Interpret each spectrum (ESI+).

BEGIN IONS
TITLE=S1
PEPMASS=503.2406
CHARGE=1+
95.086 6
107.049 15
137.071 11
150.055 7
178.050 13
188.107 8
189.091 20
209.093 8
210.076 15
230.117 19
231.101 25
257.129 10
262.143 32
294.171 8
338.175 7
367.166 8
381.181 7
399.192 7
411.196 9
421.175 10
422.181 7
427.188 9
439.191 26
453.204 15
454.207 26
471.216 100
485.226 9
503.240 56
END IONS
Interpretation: Ion formula probably C26H35N2O8+. Retention 474 s.
Peaks:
- 503.240 C26H35N2O8+ precursor
- 453.204 C25H29N2O6+ (CH6O2 lost)
- 427.188 C23H27N2O6+ (C3H8O2 lost)
- 422.181 C21H28NO8+ (C5H7N lost)
- 421.175 C24H25N2O5+ (C2H10O3 lost)
- 399.192 C22H27N2O5+ (C4H8O3 lost)
- 381.181 C22H25N2O4+ (C4H10O4 lost)
- 367.166 C21H23N2O4+ (C5H12O4 lost)
- 338.175 C21H24NO3+ (C5H11NO5 lost)
- 294.171 C16H24NO4+
- 262.143 C15H20NO3+
- 257.129 C15H17N2O2+
- 231.101 C14H15O3+
- 230.117 C14H16NO2+
- 210.076 C10H12NO4+
- 209.093 C10H13N2O3+
- 189.091 C12H13O2+
- 188.107 C12H14NO+
- 178.050 C9H8NO3+
- 150.055 C8H8NO2+
- 137.071 C7H9N2O+
- 107.049 C7H7O+
- 95.086 C7H11+

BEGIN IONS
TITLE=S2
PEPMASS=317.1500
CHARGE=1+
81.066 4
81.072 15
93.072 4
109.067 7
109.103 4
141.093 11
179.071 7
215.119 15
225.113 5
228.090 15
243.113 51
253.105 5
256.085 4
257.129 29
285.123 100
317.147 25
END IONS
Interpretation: Ion C17H21N2O4+, likely [M+H]+ of C17H20N2O4; structure open. Retention 475 s.
Peaks:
- 317.147 C17H21N2O4+ precursor
- 285.123 C16H17N2O3+ (CH4O lost)
- 257.129 C15H17N2O2+ (C2H4O2 lost)
- 243.113 C14H15N2O2+ (C3H6O2 lost)
- 228.090 C13H12N2O2+•
- 225.113 C12H17O4+ (C5H4N2 lost)
- 215.119 C13H15N2O+ (C4H6O3 lost)
- 179.071 C10H11O3+ (C7H10N2O lost)

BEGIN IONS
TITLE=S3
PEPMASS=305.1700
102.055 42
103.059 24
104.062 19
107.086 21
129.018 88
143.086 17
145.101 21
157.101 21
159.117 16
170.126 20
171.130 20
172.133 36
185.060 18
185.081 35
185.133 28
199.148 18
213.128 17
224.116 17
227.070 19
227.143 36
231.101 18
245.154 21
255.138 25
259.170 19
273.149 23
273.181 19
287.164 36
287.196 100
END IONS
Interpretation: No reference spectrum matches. No formula scored well. Small ions: 159.117 C12H15+, 157.101 C12H13+, 145.101 C11H13+, 143.086 C11H11+, 107.086 C8H11+, 102.055 C4H8NO2+. Retention 475 s.

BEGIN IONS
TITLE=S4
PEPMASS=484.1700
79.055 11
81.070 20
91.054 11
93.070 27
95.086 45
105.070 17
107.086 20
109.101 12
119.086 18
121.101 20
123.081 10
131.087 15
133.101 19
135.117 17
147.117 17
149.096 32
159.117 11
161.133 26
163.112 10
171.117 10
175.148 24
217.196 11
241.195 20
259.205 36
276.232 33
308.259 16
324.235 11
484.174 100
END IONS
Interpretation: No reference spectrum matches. No formula scored well. Small ions: 171.117 C13H15+, 163.112 C11H15O+, 161.133 C12H17+, 159.117 C12H15+, 149.096 C10H13O+, 147.117 C11H15+, 135.117 C10H15+, 133.101 C10H13+, 123.081 C8H11O+, 121.101 C9H13+, 119.086 C9H11+, 109.101 C8H13+, 107.086 C8H11+, 105.070 C8H9+, 95.086 C7H11+, 93.070 C7H9+, 91.054 C7H7+, 81.070 C6H9+, 79.055 C6H7+. Retention 478 s.

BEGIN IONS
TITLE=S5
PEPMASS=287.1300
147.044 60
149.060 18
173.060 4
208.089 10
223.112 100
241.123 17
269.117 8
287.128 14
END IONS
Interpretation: Ion formula probably C17H19O4+. Retention 482 s.
Peaks:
- 287.128 C17H19O4+ precursor
- 269.117 C17H17O3+ (H2O lost)
- 241.123 C16H17O2+ (CH2O2 lost)
- 223.112 C16H15O+ (CH2O2 + H2O lost)
- 173.060 C11H9O2+ (C6H10O2 lost)
- 149.060 C9H9O2+ (C8H10O2 lost)
- 147.044 C9H7O2+ (C8H12O2 lost)

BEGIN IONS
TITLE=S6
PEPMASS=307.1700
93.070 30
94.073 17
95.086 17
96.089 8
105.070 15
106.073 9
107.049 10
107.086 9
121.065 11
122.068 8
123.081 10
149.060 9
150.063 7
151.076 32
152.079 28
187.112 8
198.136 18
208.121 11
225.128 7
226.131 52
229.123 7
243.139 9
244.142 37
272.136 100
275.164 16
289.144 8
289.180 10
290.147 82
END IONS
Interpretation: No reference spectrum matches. No formula scored well. Small ions: 123.081 C8H11O+, 121.065 C8H9O+, 107.086 C8H11+, 107.049 C7H7O+, 105.070 C8H9+, 95.086 C7H11+, 93.070 C7H9+. Retention 486 s.

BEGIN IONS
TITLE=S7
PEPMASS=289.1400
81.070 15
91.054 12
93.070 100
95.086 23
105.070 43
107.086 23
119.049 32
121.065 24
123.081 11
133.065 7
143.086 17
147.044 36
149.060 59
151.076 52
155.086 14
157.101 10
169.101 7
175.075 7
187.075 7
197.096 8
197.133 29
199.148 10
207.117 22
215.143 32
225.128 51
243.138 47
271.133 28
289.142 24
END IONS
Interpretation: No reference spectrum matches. No formula scored well. Small ions: 123.081 C8H11O+, 121.065 C8H9O+, 107.086 C8H11+, 105.070 C8H9+, 95.086 C7H11+, 93.070 C7H9+, 91.054 C7H7+, 81.070 C6H9+. Retention 492 s.

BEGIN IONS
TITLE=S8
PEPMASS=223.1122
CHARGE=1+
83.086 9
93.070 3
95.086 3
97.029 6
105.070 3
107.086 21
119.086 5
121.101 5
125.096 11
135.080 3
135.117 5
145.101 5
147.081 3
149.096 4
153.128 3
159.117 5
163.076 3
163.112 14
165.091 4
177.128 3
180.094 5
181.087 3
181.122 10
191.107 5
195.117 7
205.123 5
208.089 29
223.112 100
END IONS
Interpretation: Ion formula C16H15O+; adduct and structure open. Retention 495 s.

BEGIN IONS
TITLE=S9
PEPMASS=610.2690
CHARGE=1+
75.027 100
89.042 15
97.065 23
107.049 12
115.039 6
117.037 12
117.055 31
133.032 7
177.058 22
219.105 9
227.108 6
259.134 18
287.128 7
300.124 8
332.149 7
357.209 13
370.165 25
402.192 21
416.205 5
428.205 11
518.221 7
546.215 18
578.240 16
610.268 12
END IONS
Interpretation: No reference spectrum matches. Ranked ion formulas (unconfirmed): C30H44NO10S+, score 0.54. Assuming C30H44NO10S+: fragment formulas: 578.240 C29H40NO9S+, 546.215 C28H36NO8S+, 518.221 C27H36NO7S+, 428.205 C28H30NOS+, 416.205 C27H30NOS+, 402.192 C22H28NO6+, 370.165 C21H24NO5+, 357.209 C19H33O4S+, 332.149 C18H22NO5+, 287.128 C17H19O4+, 259.134 C16H19O3+, 227.108 C15H15O2+, 219.105 C10H19O3S+, 177.058 C7H13O3S+, 133.032 C5H9O2S+, 117.055 C5H9O3+, 117.037 C5H9OS+, 115.039 C5H7O3+, 107.049 C7H7O+, 97.065 C6H9O+, 89.042 C4H9S+, 75.027 C3H7S+. Retention 496 s.

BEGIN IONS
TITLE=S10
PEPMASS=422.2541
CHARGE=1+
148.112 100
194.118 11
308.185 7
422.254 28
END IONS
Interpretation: Ion formula probably C23H36NO6+. Retention 502 s.
Peaks:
- 422.254 C23H36NO6+ precursor
- 308.185 C17H26NO4+ (C6H10O2 lost)
- 194.118 C11H16NO2+
- 148.112 C10H14N+

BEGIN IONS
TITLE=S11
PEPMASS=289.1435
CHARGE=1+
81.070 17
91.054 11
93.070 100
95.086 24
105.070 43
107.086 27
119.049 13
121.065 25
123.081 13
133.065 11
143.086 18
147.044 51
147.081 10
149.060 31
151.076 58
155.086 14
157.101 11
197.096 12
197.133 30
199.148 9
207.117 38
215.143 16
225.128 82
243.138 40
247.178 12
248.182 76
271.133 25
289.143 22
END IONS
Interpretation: Ion C17H21O4+, likely [M+H]+ of C17H20O4; structure open. Retention 507 s.
Peaks:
- 289.143 C17H21O4+ precursor
- 271.133 C17H19O3+ (H2O lost)
- 243.138 C16H19O2+ (CH2O2 lost)
- 225.128 C16H17O+ (CH2O2 + H2O lost)
- 215.143 C15H19O+ (C2H2O3 lost)
- 207.117 C16H15+ (CH6O4 lost)
- 199.148 C15H19+ (C2H2O4 lost)
- 197.133 C15H17+ (C2H4O4 lost)
- 197.096 C14H13O+ (C3H8O3 lost)
- 157.101 C12H13+ (C5H8O4 lost)
- 155.086 C12H11+ (C5H10O4 lost)
- 151.076 C9H11O2+ (C8H10O2 lost)
- 149.060 C9H9O2+ (C8H12O2 lost)
- 147.081 C10H11O+ (C7H10O3 lost)
- 147.044 C9H7O2+ (C8H14O2 lost)
- 143.086 C11H11+ (C6H10O4 lost)
- 133.065 C9H9O+ (C8H12O3 lost)
- 123.081 C8H11O+ (C9H10O3 lost)
- 121.065 C8H9O+ (C9H12O3 lost)
- 119.049 C8H7O+ (C9H14O3 lost)
- 107.086 C8H11+ (C9H10O4 lost)
- 105.070 C8H9+ (C9H12O4 lost)
- 95.086 C7H11+ (C10H10O4 lost)
- 93.070 C7H9+ (C10H12O4 lost)
- 91.054 C7H7+ (C10H14O4 lost)
- 81.070 C6H9+

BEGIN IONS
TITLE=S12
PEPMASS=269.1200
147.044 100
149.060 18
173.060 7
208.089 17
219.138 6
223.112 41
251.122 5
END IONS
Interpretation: Probably not a sample metabolite as such: calcium adduct ion, CaC10H26O3Cl+. Retention 508 s.

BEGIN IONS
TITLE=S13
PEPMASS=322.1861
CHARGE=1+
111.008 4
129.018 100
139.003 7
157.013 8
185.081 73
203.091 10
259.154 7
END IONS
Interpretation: Tentatively 1,3-Dibutyl citrate, CCCCOC(=O)CC(O)(CC(=O)OCCCC)C(=O)O or a related isomer (C14H24O7, [M+NH4]+). Class: Carboxylic acids and derivatives. Retention 513 s.
Possible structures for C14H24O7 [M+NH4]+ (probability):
- 1,3-Dibutyl citrate, CCCCOC(=O)CC(O)(CC(=O)OCCCC)C(=O)O: 28%
- 5-butoxy-3-butoxycarbonyl-3-hydroxy-5-oxopentanoic acid, CCCCOC(=O)CC(O)(CC(=O)O)C(=O)OCCCC: 9%
- none of these: 63%
Peaks:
- 259.154 C13H23O5+ (CH5NO2 lost)
- 203.091 C9H15O5+ (C5H13NO2 lost)
- 157.013 C6H5O5+ (C8H23NO2 lost)
- 129.018 C5H5O4+ (C9H23NO3 lost)
- 111.008 C5H3O3+

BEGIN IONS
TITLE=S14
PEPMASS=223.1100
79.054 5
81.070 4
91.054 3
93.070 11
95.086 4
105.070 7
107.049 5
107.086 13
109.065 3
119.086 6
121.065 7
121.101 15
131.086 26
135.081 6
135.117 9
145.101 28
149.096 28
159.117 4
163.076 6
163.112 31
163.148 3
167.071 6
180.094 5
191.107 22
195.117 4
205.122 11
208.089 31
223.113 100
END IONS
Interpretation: Ion formula probably C16H15O+. Retention 518 s.

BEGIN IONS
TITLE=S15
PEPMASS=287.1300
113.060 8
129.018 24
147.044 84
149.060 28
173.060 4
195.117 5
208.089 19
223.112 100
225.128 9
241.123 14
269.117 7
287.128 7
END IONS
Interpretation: Ion C17H19O4+, likely [M+H]+ of C17H18O4; structure open. Retention 518 s.
Peaks:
- 287.128 C17H19O4+ precursor
- 269.117 C17H17O3+ (H2O lost)
- 241.123 C16H17O2+ (CH2O2 lost)
- 225.128 C16H17O+ (CH2O3 lost)
- 223.112 C16H15O+ (CH2O2 + H2O lost)
- 208.089 C15H12O+•
- 195.117 C15H15+ (C2H4O4 lost)
- 173.060 C11H9O2+ (C6H10O2 lost)
- 149.060 C9H9O2+ (C8H10O2 lost)
- 147.044 C9H7O2+ (C8H12O2 lost)
- 129.018 C5H5O4+ (C12H14 lost)
- 113.060 C6H9O2+ (C11H10O2 lost)

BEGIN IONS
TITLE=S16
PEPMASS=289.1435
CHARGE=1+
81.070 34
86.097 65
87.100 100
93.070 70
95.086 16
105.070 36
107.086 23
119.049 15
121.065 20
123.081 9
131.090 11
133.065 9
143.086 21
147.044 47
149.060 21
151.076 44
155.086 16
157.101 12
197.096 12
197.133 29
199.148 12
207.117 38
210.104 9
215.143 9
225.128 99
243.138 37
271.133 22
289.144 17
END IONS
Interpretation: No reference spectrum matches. No formula scored well. Mass differences fit H2O to 271.133, CH2O2 to 243.138, CH2O2 + H2O to 225.128, C6H10O4 to 143.086. Small ions: 157.101 C12H13+, 155.086 C12H11+, 143.086 C11H11+, 123.081 C8H11O+, 121.065 C8H9O+, 107.086 C8H11+, 105.070 C8H9+, 95.086 C7H11+, 93.070 C7H9+, 86.097 C5H12N+, 81.070 C6H9+. Retention 519 s.

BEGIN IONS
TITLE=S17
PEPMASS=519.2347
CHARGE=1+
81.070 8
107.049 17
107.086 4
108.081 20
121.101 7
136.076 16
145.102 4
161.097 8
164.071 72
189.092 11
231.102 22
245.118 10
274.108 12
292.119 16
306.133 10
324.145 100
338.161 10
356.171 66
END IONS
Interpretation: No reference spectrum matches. Ranked ion formulas (unconfirmed): C26H35N2O9+, score 0.37. Small ions: 136.076 C8H10NO+, 121.101 C9H13+, 108.081 C7H10N+, 107.049 C7H7O+, 81.070 C6H9+. Retention 521 s.

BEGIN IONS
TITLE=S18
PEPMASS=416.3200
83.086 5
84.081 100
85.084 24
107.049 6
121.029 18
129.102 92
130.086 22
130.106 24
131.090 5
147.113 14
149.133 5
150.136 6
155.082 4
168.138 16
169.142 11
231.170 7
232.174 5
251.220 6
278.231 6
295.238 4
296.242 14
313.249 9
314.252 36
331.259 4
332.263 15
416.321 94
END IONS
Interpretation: Ion formula probably C23H46NO3S+. Retention 522 s.
Peaks:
- 416.321 C23H46NO3S+ precursor
- 332.263 C18H38NO2S+ (C5H8O lost)
- 314.252 C18H36NOS+ (C5H10O2 lost)
- 296.242 C18H34NS+ (C5H12O3 lost)
- 232.174 C12H26NOS+ (C11H20O2 lost)
- 168.138 C10H18NO+
- 149.133 C11H17+
- 130.086 C6H12NO2+
- 121.029 C7H5O2+
- 107.049 C7H7O+
- 84.081 C5H10N+
- 83.086 C6H11+

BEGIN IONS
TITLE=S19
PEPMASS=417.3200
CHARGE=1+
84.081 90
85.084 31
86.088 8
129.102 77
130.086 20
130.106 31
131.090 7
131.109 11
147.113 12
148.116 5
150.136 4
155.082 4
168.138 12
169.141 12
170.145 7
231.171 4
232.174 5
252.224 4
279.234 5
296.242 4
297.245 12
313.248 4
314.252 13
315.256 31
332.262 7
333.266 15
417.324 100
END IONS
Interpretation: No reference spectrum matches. No formula scored well. Small ions: 147.113 C6H15N2O2+, 130.086 C6H12NO2+, 129.102 C6H13N2O+, 84.081 C5H10N+. Retention 522 s.

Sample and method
Source given for the study: environmental samples
Instrument: Q Exactive
Setting: coral reef, Moorea
Extract: solid-phase extraction (PPL)
Material: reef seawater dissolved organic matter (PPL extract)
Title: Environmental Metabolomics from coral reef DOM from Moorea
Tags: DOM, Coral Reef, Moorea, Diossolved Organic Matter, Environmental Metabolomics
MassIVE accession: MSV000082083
